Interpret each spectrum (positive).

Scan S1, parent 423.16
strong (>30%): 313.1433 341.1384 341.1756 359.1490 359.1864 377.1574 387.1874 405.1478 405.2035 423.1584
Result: Probably not a sample metabolite as such: calcium adduct ion, CaC16H33NO7S+. RT 5.7 min.

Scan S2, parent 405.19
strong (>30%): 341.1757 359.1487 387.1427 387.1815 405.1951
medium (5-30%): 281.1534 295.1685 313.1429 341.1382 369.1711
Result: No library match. No confident formula. RT 5.8 min.

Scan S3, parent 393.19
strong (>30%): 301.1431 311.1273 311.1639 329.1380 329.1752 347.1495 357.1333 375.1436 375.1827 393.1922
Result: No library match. No confident formula. RT 5.8 min.

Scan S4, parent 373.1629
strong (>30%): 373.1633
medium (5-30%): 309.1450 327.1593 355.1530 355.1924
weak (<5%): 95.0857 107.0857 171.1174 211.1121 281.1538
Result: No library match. No confident formula. Low-mass fragments fit 171.1174 C13H15+, 107.0857 C8H11+, 95.0857 C7H11+. RT 6.1 min.

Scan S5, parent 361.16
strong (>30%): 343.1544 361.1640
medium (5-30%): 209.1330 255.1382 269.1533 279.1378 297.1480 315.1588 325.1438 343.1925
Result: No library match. No confident formula. RT 6.2 min.

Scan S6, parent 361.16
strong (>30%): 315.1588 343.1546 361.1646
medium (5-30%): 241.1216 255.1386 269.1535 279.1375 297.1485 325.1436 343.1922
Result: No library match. No confident formula. RT 5.7 min.

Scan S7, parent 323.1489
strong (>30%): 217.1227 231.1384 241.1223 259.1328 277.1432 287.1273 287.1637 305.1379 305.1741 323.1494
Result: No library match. No confident formula. RT 6.0 min.

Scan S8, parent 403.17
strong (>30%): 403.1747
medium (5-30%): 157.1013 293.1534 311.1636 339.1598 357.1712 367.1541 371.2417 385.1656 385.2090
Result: Probably not a sample metabolite as such: calcium adduct ion, CaC17H33NO5S+. RT 5.9 min.

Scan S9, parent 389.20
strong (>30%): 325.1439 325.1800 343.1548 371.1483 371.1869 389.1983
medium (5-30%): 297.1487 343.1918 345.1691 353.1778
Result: Reads as metal adduct ion. RT 6.1 min.

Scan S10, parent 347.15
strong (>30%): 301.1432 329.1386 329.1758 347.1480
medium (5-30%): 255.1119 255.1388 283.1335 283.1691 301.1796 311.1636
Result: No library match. No confident formula. RT 6.0 min.

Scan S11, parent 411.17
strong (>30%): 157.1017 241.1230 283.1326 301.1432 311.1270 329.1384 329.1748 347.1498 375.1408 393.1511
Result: Probably not a sample metabolite as such: calcium adduct ion, CaC16H34NO6Cl+. RT 5.6 min.

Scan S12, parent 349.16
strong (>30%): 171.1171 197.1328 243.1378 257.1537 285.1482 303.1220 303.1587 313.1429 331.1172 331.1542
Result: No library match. No confident formula. Low-mass fragments fit 171.1171 C13H15+. RT 5.6 min.

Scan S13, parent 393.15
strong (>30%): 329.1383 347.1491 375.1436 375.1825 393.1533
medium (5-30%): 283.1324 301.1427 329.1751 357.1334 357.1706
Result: Probably not a sample metabolite as such: calcium adduct ion, CaC15H31NO6S+. RT 5.6 min.

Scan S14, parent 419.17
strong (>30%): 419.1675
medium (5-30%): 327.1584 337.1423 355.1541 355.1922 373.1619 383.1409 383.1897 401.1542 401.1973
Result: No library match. No confident formula. RT 6.0 min.

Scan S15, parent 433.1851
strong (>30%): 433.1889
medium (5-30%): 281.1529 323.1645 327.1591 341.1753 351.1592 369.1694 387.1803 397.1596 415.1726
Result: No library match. No confident formula. RT 6.2 min.

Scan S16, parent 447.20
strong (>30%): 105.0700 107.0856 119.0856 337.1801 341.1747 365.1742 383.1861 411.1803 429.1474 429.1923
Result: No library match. No confident formula. Low-mass fragments fit 119.0856 C9H11+, 107.0856 C8H11+, 105.0700 C8H9+. RT 6.4 min.

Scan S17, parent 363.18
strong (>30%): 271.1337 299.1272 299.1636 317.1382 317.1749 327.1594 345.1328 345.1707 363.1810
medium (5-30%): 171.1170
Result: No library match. No confident formula. Low-mass fragments fit 171.1170 C13H15+. RT 5.7 min.

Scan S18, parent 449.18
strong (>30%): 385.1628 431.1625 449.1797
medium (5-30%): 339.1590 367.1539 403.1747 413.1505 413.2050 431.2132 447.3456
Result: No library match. No confident formula. RT 5.8 min.

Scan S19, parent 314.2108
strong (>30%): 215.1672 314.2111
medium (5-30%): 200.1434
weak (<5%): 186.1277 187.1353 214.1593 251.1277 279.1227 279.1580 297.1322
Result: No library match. No confident formula. RT 6.2 min.

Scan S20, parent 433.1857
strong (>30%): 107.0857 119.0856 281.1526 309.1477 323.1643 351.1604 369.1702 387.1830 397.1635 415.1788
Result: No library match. No confident formula. Low-mass fragments fit 119.0856 C9H11+, 107.0857 C8H11+. RT 5.8 min.

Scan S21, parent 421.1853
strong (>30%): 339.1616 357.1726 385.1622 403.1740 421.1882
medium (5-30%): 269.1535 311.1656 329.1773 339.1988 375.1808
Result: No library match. No confident formula. RT 6.3 min.

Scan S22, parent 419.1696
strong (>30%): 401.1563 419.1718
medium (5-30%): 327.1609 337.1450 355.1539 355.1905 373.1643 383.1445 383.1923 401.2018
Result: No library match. No confident formula. RT 5.6 min.

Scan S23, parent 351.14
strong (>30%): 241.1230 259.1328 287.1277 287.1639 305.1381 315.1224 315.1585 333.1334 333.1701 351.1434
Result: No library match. No confident formula. RT 5.6 min.

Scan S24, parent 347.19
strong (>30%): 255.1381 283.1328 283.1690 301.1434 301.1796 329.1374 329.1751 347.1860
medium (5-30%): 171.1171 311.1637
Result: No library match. No confident formula. Low-mass fragments fit 171.1171 C13H15+. RT 6.3 min.

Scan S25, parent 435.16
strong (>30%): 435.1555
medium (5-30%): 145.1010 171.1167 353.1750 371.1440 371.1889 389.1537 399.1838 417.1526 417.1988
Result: Reads as metal adduct ion. RT 6.0 min.

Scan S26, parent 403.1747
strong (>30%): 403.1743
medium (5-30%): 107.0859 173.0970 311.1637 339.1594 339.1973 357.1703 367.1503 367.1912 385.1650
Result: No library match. No confident formula. Low-mass fragments fit 107.0859 C8H11+. RT 6.2 min.

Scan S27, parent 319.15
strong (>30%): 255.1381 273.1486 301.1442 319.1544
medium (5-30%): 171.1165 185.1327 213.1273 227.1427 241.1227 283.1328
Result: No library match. No confident formula. RT 5.8 min.

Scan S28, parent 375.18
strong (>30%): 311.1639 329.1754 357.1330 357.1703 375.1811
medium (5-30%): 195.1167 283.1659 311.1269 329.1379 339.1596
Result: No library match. No confident formula. RT 6.0 min.

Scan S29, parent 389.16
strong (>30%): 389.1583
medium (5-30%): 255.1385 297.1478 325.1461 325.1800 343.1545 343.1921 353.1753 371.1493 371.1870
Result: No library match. No confident formula. RT 5.9 min.

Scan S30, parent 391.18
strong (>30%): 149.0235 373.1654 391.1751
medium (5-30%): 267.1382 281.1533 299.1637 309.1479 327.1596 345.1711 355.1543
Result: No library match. No confident formula. RT 5.9 min.

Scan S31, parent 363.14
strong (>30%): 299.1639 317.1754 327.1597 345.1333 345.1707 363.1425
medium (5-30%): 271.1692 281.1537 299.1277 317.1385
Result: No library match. No confident formula. RT 5.9 min.

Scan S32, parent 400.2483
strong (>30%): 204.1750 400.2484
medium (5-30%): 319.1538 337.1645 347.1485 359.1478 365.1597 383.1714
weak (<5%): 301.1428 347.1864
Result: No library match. No confident formula. RT 6.1 min.

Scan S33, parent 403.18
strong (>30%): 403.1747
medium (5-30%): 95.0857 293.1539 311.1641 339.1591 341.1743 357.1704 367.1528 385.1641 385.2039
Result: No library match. No confident formula. Low-mass fragments fit 95.0857 C7H11+. RT 6.0 min.

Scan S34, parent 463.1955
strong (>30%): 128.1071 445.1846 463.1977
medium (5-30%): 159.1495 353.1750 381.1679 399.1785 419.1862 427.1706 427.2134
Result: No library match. No confident formula. Low-mass fragments fit 159.1495 C8H19N2O+, 128.1071 C7H14NO+. RT 6.3 min.

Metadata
Source given for the study: environmental samples
Acquired on: Q Exactive
Preparation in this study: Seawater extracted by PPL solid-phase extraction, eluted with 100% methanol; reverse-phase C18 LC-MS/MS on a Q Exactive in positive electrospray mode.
Latitude and longitude as deposited: 34.85 N, 121.44 W
Material: seawater dissolved organic matter
Extract: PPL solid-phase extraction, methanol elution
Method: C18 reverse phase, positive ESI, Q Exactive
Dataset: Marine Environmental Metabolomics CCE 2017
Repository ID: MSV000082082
